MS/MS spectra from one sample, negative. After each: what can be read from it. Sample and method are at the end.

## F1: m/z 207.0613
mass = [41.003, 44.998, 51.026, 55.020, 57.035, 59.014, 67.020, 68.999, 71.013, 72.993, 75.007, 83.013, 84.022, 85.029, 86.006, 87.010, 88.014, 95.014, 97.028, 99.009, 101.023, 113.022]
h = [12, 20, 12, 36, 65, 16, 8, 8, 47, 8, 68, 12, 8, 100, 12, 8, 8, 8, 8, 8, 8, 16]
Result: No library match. No confident formula. Small ions: 87.010 C3H3O3-, 72.993 C2HO3-, 59.014 C2H3O2-, 55.020 C3H3O-, 51.026 C4H3-, 41.003 C2HO-. tR 323 s.

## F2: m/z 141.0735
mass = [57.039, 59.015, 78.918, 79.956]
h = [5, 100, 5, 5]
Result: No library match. Ranked ion formulas (unconfirmed): C5H11F2O2- 1.00. tR 317 s.

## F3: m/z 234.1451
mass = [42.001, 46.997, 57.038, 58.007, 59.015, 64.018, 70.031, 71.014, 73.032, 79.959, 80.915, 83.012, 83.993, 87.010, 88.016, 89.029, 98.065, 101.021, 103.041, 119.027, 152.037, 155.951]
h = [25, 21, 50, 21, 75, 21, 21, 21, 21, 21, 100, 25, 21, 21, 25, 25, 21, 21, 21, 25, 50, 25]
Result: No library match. No confident formula. Small ions: 87.010 C3H3O3-, 71.014 C3H3O2-, 70.031 C3H4NO-, 59.015 C2H3O2-. tR 311 s.

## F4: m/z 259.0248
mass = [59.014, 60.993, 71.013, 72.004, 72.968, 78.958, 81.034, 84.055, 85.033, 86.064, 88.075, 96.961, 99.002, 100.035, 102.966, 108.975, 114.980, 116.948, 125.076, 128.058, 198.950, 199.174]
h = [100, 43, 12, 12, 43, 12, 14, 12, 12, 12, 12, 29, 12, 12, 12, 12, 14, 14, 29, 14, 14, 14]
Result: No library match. No confident formula. Small ions: 71.013 C3H3O2-, 59.014 C2H3O2-. tR 311 s.

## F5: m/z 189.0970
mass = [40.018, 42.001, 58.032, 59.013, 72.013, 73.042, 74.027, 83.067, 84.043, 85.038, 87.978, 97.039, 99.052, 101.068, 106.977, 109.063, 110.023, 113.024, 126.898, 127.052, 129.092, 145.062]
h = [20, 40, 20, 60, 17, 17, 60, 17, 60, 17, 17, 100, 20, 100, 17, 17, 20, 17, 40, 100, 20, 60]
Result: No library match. No confident formula. Small ions: 40.018 C2H2N-. tR 309 s.

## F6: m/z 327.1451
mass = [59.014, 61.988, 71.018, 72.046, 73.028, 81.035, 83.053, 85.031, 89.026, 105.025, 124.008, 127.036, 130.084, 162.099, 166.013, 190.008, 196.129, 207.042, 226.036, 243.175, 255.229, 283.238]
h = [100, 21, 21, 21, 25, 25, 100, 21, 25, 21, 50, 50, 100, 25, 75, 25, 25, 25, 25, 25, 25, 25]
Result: Ion formula probably C16H23O7-. Much of the strong signal is not assigned to this ion. tR 320 s.

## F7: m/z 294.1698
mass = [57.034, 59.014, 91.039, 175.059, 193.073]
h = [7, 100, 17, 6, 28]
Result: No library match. Ranked ion formulas (unconfirmed): C16H24NO4- 0.80. If right, neutral C16H25NO4, [M-H]-. If C16H24NO4-: fragment formulas: 91.039 C3H7O3-, 59.014 C2H3O2-, 57.034 C3H5O-. tR 310 s.

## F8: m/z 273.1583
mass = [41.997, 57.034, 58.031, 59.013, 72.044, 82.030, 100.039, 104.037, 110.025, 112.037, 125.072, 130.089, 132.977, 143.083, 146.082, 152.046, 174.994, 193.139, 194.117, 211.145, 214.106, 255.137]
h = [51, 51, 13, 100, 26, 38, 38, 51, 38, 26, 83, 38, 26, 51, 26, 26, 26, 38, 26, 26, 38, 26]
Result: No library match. No confident formula. Small ions: 146.082 C6H12NO3-, 72.044 C3H6NO-, 58.031 C2H4NO-, 57.034 C3H5O-. tR 310 s.

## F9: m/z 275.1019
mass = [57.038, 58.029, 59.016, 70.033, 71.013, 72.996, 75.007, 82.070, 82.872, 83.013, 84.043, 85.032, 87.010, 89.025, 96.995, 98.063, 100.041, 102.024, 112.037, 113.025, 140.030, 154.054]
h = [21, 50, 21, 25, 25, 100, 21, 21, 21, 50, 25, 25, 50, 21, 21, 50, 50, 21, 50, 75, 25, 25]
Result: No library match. No confident formula. Small ions: 98.063 C5H8NO-, 89.025 C3H5O3-, 87.010 C3H3O3-, 85.032 C4H5O2-, 71.013 C3H3O2-, 59.016 C2H3O2-, 58.029 C2H4NO-. tR 316 s.

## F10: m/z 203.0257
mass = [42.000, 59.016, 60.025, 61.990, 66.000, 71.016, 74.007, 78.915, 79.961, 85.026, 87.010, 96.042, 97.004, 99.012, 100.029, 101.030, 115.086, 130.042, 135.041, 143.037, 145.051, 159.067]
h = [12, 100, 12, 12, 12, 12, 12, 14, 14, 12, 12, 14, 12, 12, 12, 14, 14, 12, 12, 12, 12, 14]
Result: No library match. No confident formula. Small ions: 87.010 C3H3O3-, 59.016 C2H3O2-. tR 319 s.

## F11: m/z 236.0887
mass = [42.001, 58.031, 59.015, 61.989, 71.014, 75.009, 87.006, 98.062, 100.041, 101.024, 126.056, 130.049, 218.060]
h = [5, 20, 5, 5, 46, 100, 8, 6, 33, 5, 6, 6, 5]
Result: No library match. Ranked ion formulas (unconfirmed): C7H14N3O6- 0.13. Small ions: 75.009 C2H3O3-, 71.014 C3H3O2-, 58.031 C2H4NO-. tR 314 s.

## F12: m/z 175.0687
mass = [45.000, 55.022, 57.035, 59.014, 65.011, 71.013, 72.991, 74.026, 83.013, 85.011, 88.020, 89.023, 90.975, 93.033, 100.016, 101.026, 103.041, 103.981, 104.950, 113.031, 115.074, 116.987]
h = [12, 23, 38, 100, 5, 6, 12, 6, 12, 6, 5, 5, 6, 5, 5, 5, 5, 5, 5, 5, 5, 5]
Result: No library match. No confident formula. tR 311 s.

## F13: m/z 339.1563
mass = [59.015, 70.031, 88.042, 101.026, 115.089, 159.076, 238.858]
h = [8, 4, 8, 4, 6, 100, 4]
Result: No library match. No confident formula. Small ions: 115.089 C5H11N2O-, 88.042 C3H6NO2-, 59.015 C2H3O2-. tR 306 s.

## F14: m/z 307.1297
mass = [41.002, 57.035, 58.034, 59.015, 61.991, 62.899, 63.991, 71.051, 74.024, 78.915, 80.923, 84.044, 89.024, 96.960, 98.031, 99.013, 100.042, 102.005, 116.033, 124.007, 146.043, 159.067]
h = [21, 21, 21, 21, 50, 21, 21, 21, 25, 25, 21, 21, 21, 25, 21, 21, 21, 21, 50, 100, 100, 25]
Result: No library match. No confident formula. Small ions: 100.042 C4H6NO2-, 89.024 C3H5O3-, 59.015 C2H3O2-, 57.035 C3H5O-, 41.002 C2HO-. tR 320 s.

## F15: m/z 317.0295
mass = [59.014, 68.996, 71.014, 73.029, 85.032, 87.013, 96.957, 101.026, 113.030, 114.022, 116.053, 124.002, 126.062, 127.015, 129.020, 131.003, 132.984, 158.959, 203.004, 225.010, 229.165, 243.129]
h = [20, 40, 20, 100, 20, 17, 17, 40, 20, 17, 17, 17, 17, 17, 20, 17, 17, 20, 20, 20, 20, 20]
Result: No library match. No confident formula. Small ions: 85.032 C4H5O2-, 73.029 C3H5O2-, 71.014 C3H3O2-, 59.014 C2H3O2-. tR 314 s.

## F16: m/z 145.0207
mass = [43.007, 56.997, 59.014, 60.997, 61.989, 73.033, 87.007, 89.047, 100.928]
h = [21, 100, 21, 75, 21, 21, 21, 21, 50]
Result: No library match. No confident formula. tR 318 s.

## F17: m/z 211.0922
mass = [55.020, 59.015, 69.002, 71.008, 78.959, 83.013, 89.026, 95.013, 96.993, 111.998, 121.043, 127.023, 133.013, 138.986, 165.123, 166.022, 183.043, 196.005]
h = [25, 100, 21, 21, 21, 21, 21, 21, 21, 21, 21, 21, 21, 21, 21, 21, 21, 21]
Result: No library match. Ranked ion formulas (unconfirmed): C6H15N2O6- 0.10. Small ions: 59.015 C2H3O2-, 55.020 C3H3O-. tR 318 s.

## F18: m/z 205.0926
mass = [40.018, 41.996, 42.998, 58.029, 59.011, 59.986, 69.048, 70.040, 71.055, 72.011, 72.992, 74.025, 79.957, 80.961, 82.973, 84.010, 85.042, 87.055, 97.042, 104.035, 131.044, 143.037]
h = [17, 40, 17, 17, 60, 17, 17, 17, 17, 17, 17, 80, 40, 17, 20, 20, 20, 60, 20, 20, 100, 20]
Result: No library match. No confident formula. Small ions: 104.035 C3H6NO3-, 84.010 C3H2NO2-, 74.025 C2H4NO2-, 70.040 C2H4N3-, 58.029 C2H4NO-, 40.018 C2H2N-. tR 320 s.

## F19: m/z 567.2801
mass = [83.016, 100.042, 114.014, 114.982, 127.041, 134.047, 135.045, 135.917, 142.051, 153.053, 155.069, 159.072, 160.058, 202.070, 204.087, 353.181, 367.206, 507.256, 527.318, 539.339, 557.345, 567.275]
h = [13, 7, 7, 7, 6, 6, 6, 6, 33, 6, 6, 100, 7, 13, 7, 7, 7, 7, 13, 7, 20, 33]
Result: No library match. No confident formula. Small ions: 100.042 C4H6NO2-, 83.016 C4H3O2-. tR 306 s.

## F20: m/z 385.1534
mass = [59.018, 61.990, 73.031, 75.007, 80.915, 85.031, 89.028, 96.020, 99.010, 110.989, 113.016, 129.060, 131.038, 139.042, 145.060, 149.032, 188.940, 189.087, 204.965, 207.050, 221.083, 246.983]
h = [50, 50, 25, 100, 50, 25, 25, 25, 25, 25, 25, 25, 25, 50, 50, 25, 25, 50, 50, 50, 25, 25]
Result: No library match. No confident formula. Small ions: 99.010 C4H3O3-, 96.020 C3H2N3O-, 85.031 C4H5O2-, 73.031 C3H5O2-. tR 321 s.

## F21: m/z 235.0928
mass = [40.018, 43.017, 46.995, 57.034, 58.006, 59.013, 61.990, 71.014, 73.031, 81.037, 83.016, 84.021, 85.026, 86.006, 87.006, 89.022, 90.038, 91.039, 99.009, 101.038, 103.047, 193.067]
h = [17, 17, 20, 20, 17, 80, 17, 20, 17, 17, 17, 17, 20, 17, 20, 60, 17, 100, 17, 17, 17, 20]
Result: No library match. No confident formula. Small ions: 91.039 C3H7O3-, 81.037 C5H5O-, 73.031 C3H5O2-, 71.014 C3H3O2-, 57.034 C3H5O-, 40.018 C2H2N-. tR 311 s.

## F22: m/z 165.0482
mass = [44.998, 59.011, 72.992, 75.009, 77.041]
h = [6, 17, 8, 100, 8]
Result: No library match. No confident formula. tR 312 s.

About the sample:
Source: Haliotis discus hannai
Acquired on: ABI Sciex 5600 TripleTOF
Preparation in this study: Hepatopancreas of three pooled abalones ground in liquid nitrogen, extracted with methanol:acetonitrile:water 2:2:1, dried and reconstituted; HILIC UHPLC (BEH Amide) on TripleTOF 6600, positive and negative mode.
Method: negative ion mode, HILIC
Material: hepatopancreas
Acclimation: 30 °C for 62 days
Treatment: 31 °C acute heat for 3 hours
Run details: chromatography: HILIC; Acquity UPLC BEH Amide (100 x 2.1mm, 1.7µm)
Study: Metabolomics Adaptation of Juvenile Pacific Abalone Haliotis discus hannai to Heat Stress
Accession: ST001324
